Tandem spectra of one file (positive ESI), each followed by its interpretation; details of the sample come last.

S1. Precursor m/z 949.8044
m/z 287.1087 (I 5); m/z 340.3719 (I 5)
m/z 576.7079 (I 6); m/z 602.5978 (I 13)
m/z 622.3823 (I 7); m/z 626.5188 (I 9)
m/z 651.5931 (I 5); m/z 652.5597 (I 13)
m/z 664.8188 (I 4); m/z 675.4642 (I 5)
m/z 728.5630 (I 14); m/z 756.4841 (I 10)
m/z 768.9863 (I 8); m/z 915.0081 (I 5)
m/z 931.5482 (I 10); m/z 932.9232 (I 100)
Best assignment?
Ion formula probably C61H106NO6+. What was isolated is the M+1 isotope of that ion. Eluted at 1413 s.

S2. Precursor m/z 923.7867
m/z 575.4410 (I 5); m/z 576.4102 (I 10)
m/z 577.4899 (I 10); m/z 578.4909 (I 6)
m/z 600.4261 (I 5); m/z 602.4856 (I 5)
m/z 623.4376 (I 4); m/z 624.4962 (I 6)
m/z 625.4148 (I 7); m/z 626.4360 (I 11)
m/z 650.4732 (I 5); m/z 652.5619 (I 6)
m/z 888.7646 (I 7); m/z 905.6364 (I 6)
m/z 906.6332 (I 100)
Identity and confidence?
Ion formula probably C59H104NO6+. What was isolated is the M+1 isotope of that ion. Eluted at 1394 s.

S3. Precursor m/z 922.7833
m/z 573.5203 (I 6) C38H69O3+; m/z 574.4315 (I 7)
m/z 575.4998 (I 15) C37H67O4+; m/z 576.5029 (I 21) C36H66NO4+
m/z 577.4537 (I 23); m/z 599.4426 (I 9)
m/z 600.4232 (I 26) C36H58NO6+; m/z 601.4655 (I 32)
m/z 602.4066 (I 9); m/z 603.5036 (I 11) C38H67O5+
m/z 622.3658 (I 5); m/z 623.3905 (I 10)
m/z 624.4573 (I 10) C39H62NO5+; m/z 625.5287 (I 10)
m/z 640.5369 (I 5); m/z 649.4482 (I 6)
m/z 651.5483 (I 5); m/z 887.7783 (I 12)
m/z 905.6070 (I 100)
What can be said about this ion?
Ion formula probably C59H104NO6+. Eluted at 1367 s.

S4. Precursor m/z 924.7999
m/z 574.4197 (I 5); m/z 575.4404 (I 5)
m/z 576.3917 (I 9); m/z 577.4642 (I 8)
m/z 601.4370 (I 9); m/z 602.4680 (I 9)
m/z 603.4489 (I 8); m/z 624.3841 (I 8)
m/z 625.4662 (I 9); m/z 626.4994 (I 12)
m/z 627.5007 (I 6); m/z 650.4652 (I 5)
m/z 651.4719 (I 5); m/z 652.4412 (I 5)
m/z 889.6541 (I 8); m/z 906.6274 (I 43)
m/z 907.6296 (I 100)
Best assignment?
Ion formula probably C59H106NO6+. Some main peaks are unassigned, so the spectrum may be mixed. Eluted at 1398 s.

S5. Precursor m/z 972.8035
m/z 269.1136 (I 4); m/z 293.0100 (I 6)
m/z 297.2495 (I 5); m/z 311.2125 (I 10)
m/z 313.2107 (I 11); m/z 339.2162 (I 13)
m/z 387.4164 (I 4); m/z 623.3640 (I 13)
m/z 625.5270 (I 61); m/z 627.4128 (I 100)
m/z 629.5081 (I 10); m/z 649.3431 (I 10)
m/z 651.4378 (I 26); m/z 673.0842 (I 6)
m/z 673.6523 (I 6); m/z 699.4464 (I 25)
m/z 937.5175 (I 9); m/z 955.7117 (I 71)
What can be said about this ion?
Ion formula probably C63H106NO6+. Some main peaks are unassigned, so the spectrum may be mixed. Eluted at 1405 s.

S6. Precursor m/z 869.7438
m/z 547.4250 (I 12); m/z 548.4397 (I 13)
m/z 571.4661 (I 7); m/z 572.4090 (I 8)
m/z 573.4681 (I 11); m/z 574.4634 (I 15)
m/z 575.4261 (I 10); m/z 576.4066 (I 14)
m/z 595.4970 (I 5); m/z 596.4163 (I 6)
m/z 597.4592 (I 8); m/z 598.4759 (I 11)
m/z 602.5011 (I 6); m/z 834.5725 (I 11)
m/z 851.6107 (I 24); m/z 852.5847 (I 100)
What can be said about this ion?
Ion formula probably C55H98NO6+. What was isolated is the M+1 isotope of that ion. Eluted at 1352 s.

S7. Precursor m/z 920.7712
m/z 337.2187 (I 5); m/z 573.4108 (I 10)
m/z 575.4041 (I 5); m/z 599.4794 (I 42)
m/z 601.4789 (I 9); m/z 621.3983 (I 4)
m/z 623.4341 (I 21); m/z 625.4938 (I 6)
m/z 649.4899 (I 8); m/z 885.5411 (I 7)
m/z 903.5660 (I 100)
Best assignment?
Ion formula probably C59H102NO6+. Some main peaks are unassigned, so the spectrum may be mixed. Eluted at 1356 s.

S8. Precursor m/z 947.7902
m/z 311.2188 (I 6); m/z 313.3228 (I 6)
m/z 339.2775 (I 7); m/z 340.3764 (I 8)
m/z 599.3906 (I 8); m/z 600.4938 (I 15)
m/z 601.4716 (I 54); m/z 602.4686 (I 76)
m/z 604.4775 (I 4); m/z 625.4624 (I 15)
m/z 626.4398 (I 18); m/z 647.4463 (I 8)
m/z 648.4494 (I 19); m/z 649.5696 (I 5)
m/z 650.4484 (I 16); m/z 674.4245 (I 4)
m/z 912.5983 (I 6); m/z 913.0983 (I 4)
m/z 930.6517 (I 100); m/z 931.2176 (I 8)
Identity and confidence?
Ion formula probably C61H104NO6+. What was isolated is the M+1 isotope of that ion. Eluted at 1382 s.

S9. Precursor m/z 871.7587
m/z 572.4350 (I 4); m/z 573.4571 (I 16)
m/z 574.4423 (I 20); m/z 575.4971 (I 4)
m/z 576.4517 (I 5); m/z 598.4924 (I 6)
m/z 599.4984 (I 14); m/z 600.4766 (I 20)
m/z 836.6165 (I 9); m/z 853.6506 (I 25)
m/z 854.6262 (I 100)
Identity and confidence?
Ion formula probably C55H100NO6+. What was isolated is the M+1 isotope of that ion. Eluted at 1377 s.

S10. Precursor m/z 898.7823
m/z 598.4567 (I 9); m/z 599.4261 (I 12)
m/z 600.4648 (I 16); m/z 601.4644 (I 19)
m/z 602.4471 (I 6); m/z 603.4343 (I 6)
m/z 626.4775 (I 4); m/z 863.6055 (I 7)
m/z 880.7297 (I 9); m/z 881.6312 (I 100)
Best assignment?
Ion formula probably C57H104NO6+. This scan alone may not settle the call. Some main peaks are unassigned, so the spectrum may be mixed. Eluted at 1391 s.

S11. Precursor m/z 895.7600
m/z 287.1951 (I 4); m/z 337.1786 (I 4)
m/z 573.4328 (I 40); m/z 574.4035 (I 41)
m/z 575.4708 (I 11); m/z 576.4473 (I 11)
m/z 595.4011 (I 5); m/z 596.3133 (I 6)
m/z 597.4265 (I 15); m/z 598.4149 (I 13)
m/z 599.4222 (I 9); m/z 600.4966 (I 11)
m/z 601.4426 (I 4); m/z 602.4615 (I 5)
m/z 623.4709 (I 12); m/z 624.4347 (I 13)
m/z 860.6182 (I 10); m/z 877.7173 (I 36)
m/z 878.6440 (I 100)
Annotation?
Ion formula probably C57H100NO6+. What was isolated is the M+1 isotope of that ion. Eluted at 1354 s.

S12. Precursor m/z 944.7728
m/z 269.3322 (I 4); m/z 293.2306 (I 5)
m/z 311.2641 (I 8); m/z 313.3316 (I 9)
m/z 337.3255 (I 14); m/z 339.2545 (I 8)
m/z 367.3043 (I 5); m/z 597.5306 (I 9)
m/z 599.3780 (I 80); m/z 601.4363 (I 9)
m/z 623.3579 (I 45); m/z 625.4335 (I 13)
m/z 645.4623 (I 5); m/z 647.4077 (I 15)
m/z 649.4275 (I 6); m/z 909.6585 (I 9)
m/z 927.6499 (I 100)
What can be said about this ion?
Ion formula probably C61H102NO6+. Some main peaks are unassigned, so the spectrum may be mixed. Eluted at 1346 s.

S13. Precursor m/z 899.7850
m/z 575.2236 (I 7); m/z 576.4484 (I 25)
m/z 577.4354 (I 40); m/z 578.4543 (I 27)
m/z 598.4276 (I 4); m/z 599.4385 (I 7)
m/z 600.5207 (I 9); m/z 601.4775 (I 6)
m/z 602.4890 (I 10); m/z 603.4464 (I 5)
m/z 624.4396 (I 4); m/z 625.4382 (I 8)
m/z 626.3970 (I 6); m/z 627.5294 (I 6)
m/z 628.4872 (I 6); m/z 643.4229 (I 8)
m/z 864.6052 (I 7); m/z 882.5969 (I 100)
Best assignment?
Ion formula probably C56H103N2O6+. Another ion of the same compound would help confirm this. Some main peaks are unassigned, so the spectrum may be mixed. Eluted at 1406 s.

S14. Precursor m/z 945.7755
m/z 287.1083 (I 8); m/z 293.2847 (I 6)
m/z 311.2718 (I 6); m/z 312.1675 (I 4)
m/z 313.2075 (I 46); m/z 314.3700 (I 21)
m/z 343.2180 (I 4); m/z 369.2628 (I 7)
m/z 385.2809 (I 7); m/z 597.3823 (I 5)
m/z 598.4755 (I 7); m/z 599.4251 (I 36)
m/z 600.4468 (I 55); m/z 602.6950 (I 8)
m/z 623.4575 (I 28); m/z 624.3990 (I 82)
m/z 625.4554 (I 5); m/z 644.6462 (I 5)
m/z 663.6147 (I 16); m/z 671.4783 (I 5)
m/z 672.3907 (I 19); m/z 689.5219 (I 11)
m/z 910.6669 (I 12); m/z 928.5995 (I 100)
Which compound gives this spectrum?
Ion formula probably C61H102NO6+. What was isolated is the M+1 isotope of that ion. Eluted at 1364 s.

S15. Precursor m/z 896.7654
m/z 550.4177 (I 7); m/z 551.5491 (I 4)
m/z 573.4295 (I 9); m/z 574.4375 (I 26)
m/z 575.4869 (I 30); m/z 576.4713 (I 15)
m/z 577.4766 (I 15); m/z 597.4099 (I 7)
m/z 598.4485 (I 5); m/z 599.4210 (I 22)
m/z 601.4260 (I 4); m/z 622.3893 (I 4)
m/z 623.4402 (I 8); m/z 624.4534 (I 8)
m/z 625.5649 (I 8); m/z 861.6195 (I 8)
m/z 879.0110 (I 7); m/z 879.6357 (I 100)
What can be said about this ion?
Ion formula probably C57H102NO6+. This scan alone may not settle the call. Some main peaks are unassigned, so the spectrum may be mixed. Eluted at 1365 s.

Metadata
Sample origin: Mus musculus
Instrument: LTQ-FT Thermo Scientific
Sample: genotype: wild type; method: TG positive mode LC-MS, LTQ ion trap; material: hepatocyte lipid droplets; treatment: fed high-fat diet
Study: MetaboLights MTBLS26 - GNPS Lipidomic analysis of lipid droplets from murine hepatocytes reveals distinct signatures for nutritional stress.
Tags: murine
MassIVE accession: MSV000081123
